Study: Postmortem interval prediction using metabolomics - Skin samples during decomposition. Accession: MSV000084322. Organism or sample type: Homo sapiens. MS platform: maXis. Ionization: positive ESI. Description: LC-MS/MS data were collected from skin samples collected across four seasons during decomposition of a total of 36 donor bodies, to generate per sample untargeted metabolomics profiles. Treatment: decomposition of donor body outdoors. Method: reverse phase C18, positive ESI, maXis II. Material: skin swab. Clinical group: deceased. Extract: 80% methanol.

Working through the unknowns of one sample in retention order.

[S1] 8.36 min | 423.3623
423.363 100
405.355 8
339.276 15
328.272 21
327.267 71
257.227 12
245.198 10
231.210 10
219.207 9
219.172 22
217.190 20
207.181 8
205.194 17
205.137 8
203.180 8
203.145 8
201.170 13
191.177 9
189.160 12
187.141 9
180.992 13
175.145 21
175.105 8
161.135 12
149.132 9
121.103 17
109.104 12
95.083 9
Neutral losses: H2O to 405.355. Assigned ions: 327.267 C23H35O+, 257.227 C19H29+, 231.210 C17H27+, 219.172 C15H23O+, 205.194 C15H25+, 121.103 C9H13+. Ion formula probably C30H47O+.

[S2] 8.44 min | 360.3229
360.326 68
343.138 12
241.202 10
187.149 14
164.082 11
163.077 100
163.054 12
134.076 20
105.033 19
Ion formula probably C22H43NNaO+. Another ion of the same compound would help confirm this. Some main peaks are unassigned, so the spectrum may be mixed.

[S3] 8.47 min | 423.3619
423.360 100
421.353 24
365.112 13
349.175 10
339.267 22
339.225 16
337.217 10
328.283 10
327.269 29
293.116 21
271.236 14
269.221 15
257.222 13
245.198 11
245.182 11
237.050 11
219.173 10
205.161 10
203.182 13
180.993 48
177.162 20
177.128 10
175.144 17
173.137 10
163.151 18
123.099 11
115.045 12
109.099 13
Ion formula probably C30H47O+. This scan alone may not settle the call. Some main peaks are unassigned, so the spectrum may be mixed.

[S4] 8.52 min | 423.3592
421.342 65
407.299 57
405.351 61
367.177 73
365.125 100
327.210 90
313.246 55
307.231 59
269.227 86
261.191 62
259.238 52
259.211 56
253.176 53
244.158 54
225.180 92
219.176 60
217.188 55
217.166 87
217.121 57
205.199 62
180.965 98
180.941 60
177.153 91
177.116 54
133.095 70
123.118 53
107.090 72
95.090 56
Neutral losses: H2O to 405.351. Ion formula probably C30H47O+. This scan alone may not settle the call. Some main peaks are unassigned, so the spectrum may be mixed.

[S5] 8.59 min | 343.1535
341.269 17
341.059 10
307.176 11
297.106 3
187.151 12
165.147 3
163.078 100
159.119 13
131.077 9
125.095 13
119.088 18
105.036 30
Ion formula probably C20H23O5+. This scan alone may not settle the call. Some main peaks are unassigned, so the spectrum may be mixed.

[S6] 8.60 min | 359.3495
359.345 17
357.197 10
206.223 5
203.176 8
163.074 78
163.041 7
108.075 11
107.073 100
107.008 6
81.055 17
Ion formula probably C22H47O3+. This scan alone may not settle the call. Some main peaks are unassigned, so the spectrum may be mixed.

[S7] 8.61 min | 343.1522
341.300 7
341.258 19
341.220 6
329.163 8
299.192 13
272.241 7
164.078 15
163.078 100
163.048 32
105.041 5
Composition C20H23O5+; not identified further. This scan alone may not settle the call. Some main peaks are unassigned, so the spectrum may be mixed.

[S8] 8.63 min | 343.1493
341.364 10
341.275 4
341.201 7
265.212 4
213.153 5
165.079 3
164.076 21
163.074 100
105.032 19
[M+H]+ of C20H22O5; a weak lead is Di(propylene glycol) dibenzoate, CC(COCC(C)OC(=O)c1ccccc1)OC(=O)c1ccccc1 or something close to it. This scan alone may not settle the call.
Ranked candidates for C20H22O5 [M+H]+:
Di(propylene glycol) dibenzoate, CC(COCC(C)OC(=O)c1ccccc1)OC(=O)c1ccccc1 (18%)
2-(2-benzoyloxypropoxy)propyl benzoate, CC(COC(=O)c1ccccc1)OCC(C)OC(=O)c1ccccc1 (5%)
3-(3-benzoyloxypropoxy)propyl benzoate, O=C(OCCCOCCCOC(=O)c1ccccc1)c1ccccc1 (5%)
2-(1-benzoyloxypropan-2-yloxy)propyl benzoate, CC(COC(=O)c1ccccc1)OC(C)COC(=O)c1ccccc1 (3%)
other (69%)

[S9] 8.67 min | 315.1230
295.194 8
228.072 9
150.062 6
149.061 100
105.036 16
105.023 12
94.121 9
Likely Diethylene glycol dibenzoate, O=C(OCCOCCOC(=O)c1ccccc1)c1ccccc1 (C18H18O5, [M+H]+). This scan alone may not settle the call.
Ranked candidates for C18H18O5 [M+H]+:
Diethylene glycol dibenzoate, O=C(OCCOCCOC(=O)c1ccccc1)c1ccccc1 (87%)
other (13%)

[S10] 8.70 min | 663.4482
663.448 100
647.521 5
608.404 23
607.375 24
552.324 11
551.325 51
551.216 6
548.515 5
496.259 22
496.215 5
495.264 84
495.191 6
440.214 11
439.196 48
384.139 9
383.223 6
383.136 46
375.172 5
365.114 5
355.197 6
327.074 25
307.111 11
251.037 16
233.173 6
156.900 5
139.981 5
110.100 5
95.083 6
Peaks explained: 551.325 C34H48O4P+, 495.264 C30H40O4P+, 375.172 C21H28O4P+. Composition C42H64O4P+; not identified further.

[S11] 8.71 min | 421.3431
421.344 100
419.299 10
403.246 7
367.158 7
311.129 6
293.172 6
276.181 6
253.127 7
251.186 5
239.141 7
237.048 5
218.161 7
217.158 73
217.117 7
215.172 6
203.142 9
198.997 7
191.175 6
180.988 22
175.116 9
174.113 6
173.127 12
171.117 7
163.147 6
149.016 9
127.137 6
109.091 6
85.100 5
Ion formula probably C30H45O+. This scan alone may not settle the call.

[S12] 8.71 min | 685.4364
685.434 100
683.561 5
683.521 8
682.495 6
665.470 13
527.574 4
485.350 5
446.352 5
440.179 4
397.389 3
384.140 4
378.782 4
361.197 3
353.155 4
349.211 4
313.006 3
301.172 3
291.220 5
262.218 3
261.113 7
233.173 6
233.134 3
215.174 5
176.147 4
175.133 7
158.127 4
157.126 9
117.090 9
Composition C42H63NaO4P+; not identified further. Another ion of the same compound would help confirm this.

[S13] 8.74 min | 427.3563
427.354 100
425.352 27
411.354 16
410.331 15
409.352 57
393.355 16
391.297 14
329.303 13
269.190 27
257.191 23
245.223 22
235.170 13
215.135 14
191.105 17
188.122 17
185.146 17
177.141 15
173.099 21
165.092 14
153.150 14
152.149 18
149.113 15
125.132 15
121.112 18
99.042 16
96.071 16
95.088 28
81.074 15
Fragment formulas: 269.190 C19H25O+, 257.191 C18H25O+, 191.105 C12H15O2+. Ion formula probably C29H47O2+. Some main peaks are unassigned, so the spectrum may be mixed.

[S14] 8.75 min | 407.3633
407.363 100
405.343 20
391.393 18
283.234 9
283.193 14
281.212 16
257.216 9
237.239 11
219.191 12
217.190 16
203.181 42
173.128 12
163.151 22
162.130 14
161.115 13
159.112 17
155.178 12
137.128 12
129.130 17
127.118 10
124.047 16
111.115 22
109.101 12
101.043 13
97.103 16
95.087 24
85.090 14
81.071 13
Ion formula probably C30H47+. This scan alone may not settle the call. Some main peaks are unassigned, so the spectrum may be mixed.

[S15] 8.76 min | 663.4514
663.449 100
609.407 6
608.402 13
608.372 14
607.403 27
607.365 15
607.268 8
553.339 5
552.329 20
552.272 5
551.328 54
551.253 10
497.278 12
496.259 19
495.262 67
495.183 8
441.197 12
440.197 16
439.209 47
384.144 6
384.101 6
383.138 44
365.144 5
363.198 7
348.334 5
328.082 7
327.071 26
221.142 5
Fragment formulas: 551.328 C34H48O4P+, 495.262 C30H40O4P+. C42H64O4P+; most likely C42H63O4P as [M+H]+. No structure assigned.

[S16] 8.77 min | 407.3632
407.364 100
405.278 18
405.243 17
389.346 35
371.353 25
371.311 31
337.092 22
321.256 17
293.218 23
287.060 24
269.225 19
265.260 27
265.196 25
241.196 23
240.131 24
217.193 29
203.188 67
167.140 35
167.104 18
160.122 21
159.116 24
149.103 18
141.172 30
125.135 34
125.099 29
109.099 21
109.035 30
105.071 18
Ion formula probably C30H47+. This scan alone may not settle the call. Some main peaks are unassigned, so the spectrum may be mixed.

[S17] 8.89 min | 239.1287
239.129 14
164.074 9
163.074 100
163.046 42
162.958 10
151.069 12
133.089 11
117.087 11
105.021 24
Composition C13H19O4+; not identified further. This scan alone may not settle the call.

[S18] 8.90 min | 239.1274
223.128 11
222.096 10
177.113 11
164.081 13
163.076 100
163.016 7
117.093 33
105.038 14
C13H19O4+; most likely C13H18O4 as [M+H]+. No structure assigned.
Ranked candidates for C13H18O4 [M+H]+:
1-(2-hydroxypropoxy)propan-2-yl benzoate, CC(O)COCC(C)OC(=O)c1ccccc1 (36%)
1-(1-hydroxypropan-2-yloxy)propan-2-yl benzoate, CC(CO)OCC(C)OC(=O)c1ccccc1 (7%)
other (57%)

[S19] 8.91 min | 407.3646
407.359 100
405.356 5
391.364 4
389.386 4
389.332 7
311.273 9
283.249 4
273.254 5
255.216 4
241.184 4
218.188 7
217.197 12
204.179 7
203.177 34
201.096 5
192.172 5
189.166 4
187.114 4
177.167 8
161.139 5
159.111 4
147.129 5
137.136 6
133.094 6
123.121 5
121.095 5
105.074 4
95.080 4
Small ions: 161.139 C6H17N4O+. Candidate ion formulas, none certain: C25H47N2O2+ 0.09. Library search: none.
